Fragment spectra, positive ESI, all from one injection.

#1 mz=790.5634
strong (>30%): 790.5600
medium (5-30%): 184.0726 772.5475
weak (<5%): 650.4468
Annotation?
Best ion formula, uncertain: C42H81NO10P+. Class: Glycerophospholipids. Retention 217 s.
Peaks: 184.0726: C5H15NO4P+; 772.5475: C42H79NO9P+; 790.5600: C42H81NO10P+ precursor

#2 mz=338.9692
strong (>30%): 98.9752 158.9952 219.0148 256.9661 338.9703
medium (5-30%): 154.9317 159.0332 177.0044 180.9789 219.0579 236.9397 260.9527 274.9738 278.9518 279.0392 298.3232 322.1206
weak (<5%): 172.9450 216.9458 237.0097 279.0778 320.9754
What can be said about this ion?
Reads as inorganic or metal-containing ion. Retention 215 s.

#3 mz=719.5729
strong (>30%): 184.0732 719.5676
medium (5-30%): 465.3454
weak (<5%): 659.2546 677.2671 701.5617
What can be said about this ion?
C39H80N2O7P+; most likely C39H79N2O7P as [M+H]+. No structure assigned. A better scan would help confirm this. Retention 297 s.
Peaks: 184.0732: C5H15NO4P+; 465.3454: C23H50N2O5P+; 701.5617: C39H78N2O6P+; 719.5676: C39H80N2O7P+ precursor

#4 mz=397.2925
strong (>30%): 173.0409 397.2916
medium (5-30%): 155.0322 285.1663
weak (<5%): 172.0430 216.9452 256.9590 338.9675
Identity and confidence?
Candidate ion formulas, none certain: C21H42NaO5+ 0.11. Retention 246 s.

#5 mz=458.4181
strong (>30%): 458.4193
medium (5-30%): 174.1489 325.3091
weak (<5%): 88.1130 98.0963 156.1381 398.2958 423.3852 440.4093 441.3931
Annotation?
Best ion formula, uncertain: C27H56NO4+. A better scan would help confirm this. Retention 303 s.
Peaks: 88.1130: C5H14N+; 98.0963: C6H12N+; 156.1381: C9H18NO+; 174.1489: C9H20NO2+; 325.3091: C21H41O2+; 423.3852: C27H51O3+; 440.4093: C27H54NO3+; 441.3931: C27H53O4+; 458.4193: C27H56NO4+ precursor

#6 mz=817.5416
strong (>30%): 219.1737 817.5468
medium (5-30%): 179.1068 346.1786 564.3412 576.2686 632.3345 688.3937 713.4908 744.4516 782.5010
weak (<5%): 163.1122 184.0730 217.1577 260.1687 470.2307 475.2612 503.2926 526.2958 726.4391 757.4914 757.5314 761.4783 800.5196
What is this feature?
C48H73N4O7+; most likely C48H69N3O7 as [M+NH4]+. No structure assigned. Class: Benzene and substituted derivatives. Retention 311 s.
Candidates for C48H69N3O7 [M+NH4]+, with the chance of each: CC(C)(C)c1cc(Cn2c(=O)n(Cc3cc(C(C)(C)C)c(O)c(C(C)(C)C)c3)c(=O)n(C(O)c3cc(C(C)(C)C)c(O)c(C(C)(C)C)c3)c2=O)cc(C(C)(C)C)c1O (in silico): 0.12; CC(C)(C)c1cc(Cn2c(=O)n(Cc3cc(C(C)(C)C)c(O)c(C(C)(C)C)c3)c(=O)n(Cc3cc(C(C)(C)C)c(O)c(C(C)(C)CO)c3)c2=O)cc(C(C)(C)C)c1O (in silico): 0.04; other: 0.84
Peaks: 163.1122: C11H15O+; 179.1068: C11H15O2+; 184.0730: C9H12O4+•; 217.1577: C15H21O+; 219.1737: C15H23O+; 503.2926: C31H39N2O4+; 526.2958: C34H40NO4+; 564.3412: C33H46N3O5+; 576.2686: C32H38N3O7+; 632.3345: C36H46N3O7+; 688.3937: C40H54N3O7+; 713.4908: C45H65N2O5+; 800.5196: C48H70N3O7+; 817.5468: C48H73N4O7+ precursor

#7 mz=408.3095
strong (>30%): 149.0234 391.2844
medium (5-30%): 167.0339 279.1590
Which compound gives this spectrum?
C24H42NO4+; most likely C24H38O4 as [M+NH4]+. No structure assigned. Class: Benzene and substituted derivatives. Retention 247 s.
Candidates for C24H38O4 [M+NH4]+, with the chance of each: Bis(2-ethylhexyl) terephthalate, CCCCC(CC)COC(=O)c1ccc(C(=O)OCC(CC)CCCC)cc1: 0.30; bis(2-ethylhexyl) benzene-1,3-dicarboxylate, CCCCC(CC)COC(=O)c1cccc(C(=O)OCC(CC)CCCC)c1: 0.09; dioctyl benzene-1,4-dicarboxylate, CCCCCCCCOC(=O)c1ccc(C(=O)OCCCCCCCC)cc1: 0.06; bis(6-methylheptyl) benzene-1,3-dicarboxylate, CC(C)CCCCCOC(=O)c1cccc(C(=O)OCCCCCC(C)C)c1: 0.04; dioctyl benzene-1,3-dicarboxylate, CCCCCCCCOC(=O)c1cccc(C(=O)OCCCCCCCC)c1: 0.04; other: 0.47
Peaks: 149.0234: C8H5O3+; 167.0339: C8H7O4+; 279.1590: C16H23O4+; 391.2844: C24H39O4+

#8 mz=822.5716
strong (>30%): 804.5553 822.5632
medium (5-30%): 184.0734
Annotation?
C46H81NO9P+; most likely C46H80NO9P as [M+H]+. No structure assigned. Class: Glycerophospholipids. Retention 276 s.
Peaks: 184.0734: C5H15NO4P+; 804.5553: C46H79NO8P+; 822.5632: C46H81NO9P+ precursor

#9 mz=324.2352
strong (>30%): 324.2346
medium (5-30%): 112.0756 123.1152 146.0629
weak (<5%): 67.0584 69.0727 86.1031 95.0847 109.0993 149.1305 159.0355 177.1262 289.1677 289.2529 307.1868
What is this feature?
Candidate ion formulas, none certain: C19H34NOS+ 0.39. Retention 211 s.

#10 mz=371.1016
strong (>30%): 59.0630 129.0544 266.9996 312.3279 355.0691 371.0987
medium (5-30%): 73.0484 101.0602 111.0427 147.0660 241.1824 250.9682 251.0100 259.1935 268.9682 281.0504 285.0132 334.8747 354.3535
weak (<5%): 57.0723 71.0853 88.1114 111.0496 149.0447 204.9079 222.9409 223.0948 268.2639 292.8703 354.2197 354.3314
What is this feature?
Reads as siloxane background ion. Retention 264 s.

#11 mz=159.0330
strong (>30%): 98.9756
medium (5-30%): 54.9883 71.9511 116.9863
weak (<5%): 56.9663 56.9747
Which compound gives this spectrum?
Reads as inorganic or metal-containing ion. Retention 216 s.

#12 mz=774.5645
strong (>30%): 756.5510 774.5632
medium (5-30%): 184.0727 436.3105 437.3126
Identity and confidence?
Tentatively the lipid PC 34:2;O (C42H80NO9P, [M+H]+). A better scan would help confirm this. Retention 270 s.
Peaks: 184.0727: C5H15NO4P+; 756.5510: C42H79NO8P+; 774.5632: C42H81NO9P+ precursor

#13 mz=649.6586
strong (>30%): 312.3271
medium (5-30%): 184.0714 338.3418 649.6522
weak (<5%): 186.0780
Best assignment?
Likely N-[1-(icosanoylamino)ethyl]icosanamide, CCCCCCCCCCCCCCCCCCCC(=O)NC(C)NC(=O)CCCCCCCCCCCCCCCCCCC or a close isomer (C42H84N2O2, [M+H]+). Retention 270 s.
Candidates for C42H84N2O2 [M+H]+, with the chance of each: N-[1-(icosanoylamino)ethyl]icosanamide, CCCCCCCCCCCCCCCCCCCC(=O)NC(C)NC(=O)CCCCCCCCCCCCCCCCCCC: 0.72; other: 0.28
Peaks: 312.3271: C20H42NO+; 338.3418: C22H44NO+

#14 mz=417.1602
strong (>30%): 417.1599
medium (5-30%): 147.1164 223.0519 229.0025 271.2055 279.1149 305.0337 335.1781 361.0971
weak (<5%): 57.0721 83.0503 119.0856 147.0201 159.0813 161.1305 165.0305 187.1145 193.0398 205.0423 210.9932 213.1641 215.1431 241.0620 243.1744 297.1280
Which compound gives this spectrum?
Likely CC(C)(C)c1ccc(OP2OCC3(COP(O)OC3)CO2)c(C(C)(C)C)c1 (C19H30O6P2, [M+H]+). Class: Benzene and substituted derivatives. Retention 275 s.
Candidates for C19H30O6P2 [M+H]+, with the chance of each: CC(C)(C)c1ccc(OP2OCC3(COP(O)OC3)CO2)c(C(C)(C)C)c1: 0.79; other: 0.21
Peaks: 119.0856: C9H11+; 147.0201: C5H8O3P+; 147.1164: C11H15+; 159.0813: C11H11O+; 193.0398: C3H15O5P2+; 213.1641: C16H21+; 215.1431: C15H19O+; 223.0519: C11H12O3P+; 229.0025: C5H11O6P2+; 243.1744: C17H23O+; 279.1149: C15H20O3P+; 305.0337: C11H15O6P2+; 335.1781: C19H28O3P+; 361.0971: C15H23O6P2+; 417.1599: C19H31O6P2+ precursor

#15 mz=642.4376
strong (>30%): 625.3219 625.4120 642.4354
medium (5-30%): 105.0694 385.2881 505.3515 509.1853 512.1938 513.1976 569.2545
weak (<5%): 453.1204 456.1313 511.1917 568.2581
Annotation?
Losses from the precursor: NH3 to 625.4120. Low-mass fragments fit 105.0694 C8H9+. Retention 298 s.

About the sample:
Method: positive mode
Run type: pooled QC
Study: Metabolomics Workbench ST000669 - GNPS - Characterization of Retinal Exudates in Coats Disease - lipid profile
